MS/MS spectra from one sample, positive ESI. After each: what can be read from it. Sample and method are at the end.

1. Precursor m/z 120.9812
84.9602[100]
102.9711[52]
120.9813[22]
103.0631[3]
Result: Likely calcium adduct ion: CaCH5O4+. A better scan would help confirm this. (p = 0.79). Eluted at 95 s.

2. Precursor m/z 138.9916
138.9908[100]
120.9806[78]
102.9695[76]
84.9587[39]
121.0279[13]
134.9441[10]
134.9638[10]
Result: Likely calcium adduct ion: CaCH7O5+. (p = 0.79). Eluted at 101 s.

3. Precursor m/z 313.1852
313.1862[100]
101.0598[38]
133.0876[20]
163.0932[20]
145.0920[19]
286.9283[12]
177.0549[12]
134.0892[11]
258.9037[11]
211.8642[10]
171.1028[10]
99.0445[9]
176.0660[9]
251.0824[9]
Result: The ion is C13H29O8+. A better scan would help confirm this. Eluted at 110 s.

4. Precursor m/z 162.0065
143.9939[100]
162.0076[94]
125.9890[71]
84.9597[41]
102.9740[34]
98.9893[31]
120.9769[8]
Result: Reads as inorganic or metal-containing ion. (p = 0.80). Eluted at 107 s.

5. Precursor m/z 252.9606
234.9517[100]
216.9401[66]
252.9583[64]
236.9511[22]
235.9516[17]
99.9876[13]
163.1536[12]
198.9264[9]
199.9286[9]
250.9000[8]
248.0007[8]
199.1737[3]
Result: Reads as inorganic or metal-containing ion. (p = 0.80). Eluted at 93 s.

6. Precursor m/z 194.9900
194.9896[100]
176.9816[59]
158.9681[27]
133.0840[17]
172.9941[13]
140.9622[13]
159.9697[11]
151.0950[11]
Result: Neutral losses: 2 H2O to 158.9681. Best ion formula, uncertain: C6H4NaO6+. (p = 0.70). Eluted at 105 s.
Chance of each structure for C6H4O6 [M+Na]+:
Tetrahydroxyquinone, O=C1C(O)=C(O)C(=O)C(O)=C1O, p=25%
3,5-dihydroxy-4-oxo-4H-pyran-2-carboxylic acid, O=C(O)c1occ(O)c(=O)c1O, p=8%
none of these, p=67%

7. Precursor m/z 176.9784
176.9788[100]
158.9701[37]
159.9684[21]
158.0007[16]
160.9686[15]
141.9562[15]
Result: Best ion formula, uncertain: C6H2NaO5+. This ion alone may not settle the call. Eluted at 95 s.

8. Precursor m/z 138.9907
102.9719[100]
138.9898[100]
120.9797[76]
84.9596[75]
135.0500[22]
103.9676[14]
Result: Likely calcium adduct ion: CaCH7O5+. (p = 0.79). Eluted at 99 s.

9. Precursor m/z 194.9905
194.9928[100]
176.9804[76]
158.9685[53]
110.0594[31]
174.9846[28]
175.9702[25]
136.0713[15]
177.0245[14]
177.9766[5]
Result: Neutral losses: H2O to 176.9804, HF to 174.9846, 2 H2O to 158.9685. Eluted at 98 s.

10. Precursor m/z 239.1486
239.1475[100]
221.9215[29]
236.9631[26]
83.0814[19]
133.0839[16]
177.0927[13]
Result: Best ion formula, uncertain: C10H23O6+. A better scan would help confirm this. Some main peaks are unassigned, so the spectrum may be mixed. Eluted at 91 s.

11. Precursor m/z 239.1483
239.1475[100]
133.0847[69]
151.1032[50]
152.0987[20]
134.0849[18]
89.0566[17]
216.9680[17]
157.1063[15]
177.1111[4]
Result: The ion is C10H23O6+. A better scan would help confirm this. Eluted at 106 s.

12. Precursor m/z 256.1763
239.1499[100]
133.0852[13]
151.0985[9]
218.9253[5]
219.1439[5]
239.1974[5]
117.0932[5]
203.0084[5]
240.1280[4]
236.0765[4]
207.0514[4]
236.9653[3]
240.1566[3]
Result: Neutral losses: NH3 to 239.1499. Likely pentaethylene glycol, OCCOCCOCCOCCOCCO (C10H22O6, [M+NH4]+). A better scan would help confirm this. (p = 0.82). Eluted at 106 s.
Chance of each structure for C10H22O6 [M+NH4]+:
pentaethylene glycol, OCCOCCOCCOCCOCCO, p=82%
none of these, p=18%

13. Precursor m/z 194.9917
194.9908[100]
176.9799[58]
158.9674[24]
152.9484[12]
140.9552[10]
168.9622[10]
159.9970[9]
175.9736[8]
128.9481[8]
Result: Neutral losses: H2O to 176.9799. The ion is C6H4NaO6+. A better scan would help confirm this. (p = 0.96). Eluted at 94 s.
Chance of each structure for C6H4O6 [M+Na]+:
Tetrahydroxyquinone, O=C1C(O)=C(O)C(=O)C(O)=C1O, p=13%
3,5-dihydroxy-4-oxo-4H-pyran-2-carboxylic acid, O=C(O)c1occ(O)c(=O)c1O, p=8%
none of these, p=79%

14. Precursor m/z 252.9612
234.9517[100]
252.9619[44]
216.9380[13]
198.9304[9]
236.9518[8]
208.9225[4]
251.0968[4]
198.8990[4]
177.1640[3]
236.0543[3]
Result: Reads as inorganic or metal-containing ion. (p = 0.80). Eluted at 89 s.

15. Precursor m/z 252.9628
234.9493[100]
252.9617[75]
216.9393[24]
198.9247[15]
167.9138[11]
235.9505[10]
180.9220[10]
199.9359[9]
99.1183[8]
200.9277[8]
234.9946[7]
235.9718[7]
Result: Reads as inorganic or metal-containing ion. (p = 0.80). Eluted at 95 s.

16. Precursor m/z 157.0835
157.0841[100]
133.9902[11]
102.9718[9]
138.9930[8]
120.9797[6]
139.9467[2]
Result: Best ion formula, uncertain: C6H14NaO3+. A better scan would help confirm this. Eluted at 85 s.

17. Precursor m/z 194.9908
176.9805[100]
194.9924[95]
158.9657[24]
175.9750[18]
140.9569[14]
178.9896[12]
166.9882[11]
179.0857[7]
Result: Reads as inorganic or metal-containing ion. (p = 0.80). Eluted at 91 s.

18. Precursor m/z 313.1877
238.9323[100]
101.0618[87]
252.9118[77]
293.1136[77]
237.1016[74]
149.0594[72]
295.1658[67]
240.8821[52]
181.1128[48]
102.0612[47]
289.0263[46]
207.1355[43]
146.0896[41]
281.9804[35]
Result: The ion is C13H29O8+. A better scan would help confirm this. Some main peaks are unassigned, so the spectrum may be mixed. Eluted at 108 s.

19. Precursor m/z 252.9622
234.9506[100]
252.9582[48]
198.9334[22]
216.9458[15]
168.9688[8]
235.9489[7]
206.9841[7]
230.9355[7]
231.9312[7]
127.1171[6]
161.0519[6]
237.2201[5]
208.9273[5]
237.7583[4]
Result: Reads as inorganic or metal-containing ion. (p = 0.80). Eluted at 98 s.

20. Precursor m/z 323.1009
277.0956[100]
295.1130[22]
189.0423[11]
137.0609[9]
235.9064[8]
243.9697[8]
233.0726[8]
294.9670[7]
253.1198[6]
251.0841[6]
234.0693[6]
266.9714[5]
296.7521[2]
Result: Neutral losses: CH2O2 to 277.0956. Formula candidates: C18H15N2O4+ (score 0.42, explains 54%). Eluted at 106 s.

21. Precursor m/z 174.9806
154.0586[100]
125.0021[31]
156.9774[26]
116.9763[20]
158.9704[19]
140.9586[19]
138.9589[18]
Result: Reads as inorganic or metal-containing ion. A better scan would help confirm this. (p = 0.74). Eluted at 97 s.

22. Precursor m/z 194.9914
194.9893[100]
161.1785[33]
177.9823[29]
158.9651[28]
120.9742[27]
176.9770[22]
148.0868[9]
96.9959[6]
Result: The ion is C6H4NaO6+. A better scan would help confirm this. Eluted at 107 s.

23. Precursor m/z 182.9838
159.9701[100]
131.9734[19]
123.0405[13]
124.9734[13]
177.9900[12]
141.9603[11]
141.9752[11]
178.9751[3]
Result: Reads as inorganic or metal-containing ion. (p = 0.80). Eluted at 101 s.

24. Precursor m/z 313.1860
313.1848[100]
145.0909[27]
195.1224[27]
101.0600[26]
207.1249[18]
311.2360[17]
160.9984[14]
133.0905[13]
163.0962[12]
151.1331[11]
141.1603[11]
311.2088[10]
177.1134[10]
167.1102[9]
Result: Neutral losses: C6H10O5 to 151.1331. Best ion formula, uncertain: C13H29O8+. Eluted at 109 s.

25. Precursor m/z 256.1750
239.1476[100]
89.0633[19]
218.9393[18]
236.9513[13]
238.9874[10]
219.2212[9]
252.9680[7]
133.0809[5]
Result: Neutral losses: NH3 to 239.1476. Likely pentaethylene glycol, OCCOCCOCCOCCOCCO (C10H22O6, [M+NH4]+). A better scan would help confirm this. (p = 0.82). Eluted at 109 s.
Chance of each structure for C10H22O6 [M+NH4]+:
pentaethylene glycol, OCCOCCOCCOCCOCCO, p=82%
none of these, p=18%

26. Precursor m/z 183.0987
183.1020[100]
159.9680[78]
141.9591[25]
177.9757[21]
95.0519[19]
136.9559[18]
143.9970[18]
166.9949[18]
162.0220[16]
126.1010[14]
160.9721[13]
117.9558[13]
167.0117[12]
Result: Reads as inorganic or metal-containing ion. A better scan would help confirm this. (p = 0.77). Eluted at 89 s.

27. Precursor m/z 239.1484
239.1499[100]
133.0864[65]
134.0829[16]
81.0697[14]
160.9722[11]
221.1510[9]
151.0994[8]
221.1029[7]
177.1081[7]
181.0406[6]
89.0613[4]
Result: Likely pentaethylene glycol, OCCOCCOCCOCCOCCO (C10H22O6, [M+H]+). Class: Organooxygen compounds. A better scan would help confirm this. (p = 0.86). Eluted at 108 s.
Chance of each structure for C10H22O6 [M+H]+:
pentaethylene glycol, OCCOCCOCCOCCOCCO, p=86%
none of these, p=14%

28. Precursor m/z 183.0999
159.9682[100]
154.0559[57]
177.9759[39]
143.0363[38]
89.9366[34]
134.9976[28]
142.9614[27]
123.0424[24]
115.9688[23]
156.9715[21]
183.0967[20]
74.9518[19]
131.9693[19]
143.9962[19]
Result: Reads as inorganic or metal-containing ion. A better scan would help confirm this. (p = 0.72). Eluted at 95 s.

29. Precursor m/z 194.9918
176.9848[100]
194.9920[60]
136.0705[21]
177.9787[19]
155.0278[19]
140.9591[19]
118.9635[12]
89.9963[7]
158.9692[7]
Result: The ion is C6H4NaO6+. A better scan would help confirm this. Eluted at 92 s.

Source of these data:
Sample origin: Homo sapiens
Mass spectrometer: maXis
Material: facial skin swab
Clinical group: healthy
Extract: ethanol-water 1:1
Method: C18 reverse phase, ESI positive, maXis
Dataset: Shiseido skin samples
MassIVE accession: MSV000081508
